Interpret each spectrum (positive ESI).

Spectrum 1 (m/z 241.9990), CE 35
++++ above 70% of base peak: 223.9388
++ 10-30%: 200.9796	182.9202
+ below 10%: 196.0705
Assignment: Reads as inorganic or metal-containing ion. This scan alone may not settle the call. Estimated probability 0.78. It comes off at 9.3 min.

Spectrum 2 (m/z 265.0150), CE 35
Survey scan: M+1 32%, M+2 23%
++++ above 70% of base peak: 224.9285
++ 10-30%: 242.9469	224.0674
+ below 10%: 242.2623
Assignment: Reads as inorganic or metal-containing ion. Estimated probability 0.65. It comes off at 9.3 min.

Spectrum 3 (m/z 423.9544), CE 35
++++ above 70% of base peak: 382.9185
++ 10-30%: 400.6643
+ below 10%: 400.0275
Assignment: Reads as inorganic or metal-containing ion. Estimated probability 0.65. It comes off at 9.3 min.

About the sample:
Listed for the study as a whole: Petroselinum crispum, blank sample
MS platform: LTQ-FT (Thermo Fisher Scientific)
Sample: organism: Petroselinum crispum; cultivar: Paramount; tissue: shoot; treatment: cultivation shelf grown
Data set: LC-MS analysis of parsley
Accession: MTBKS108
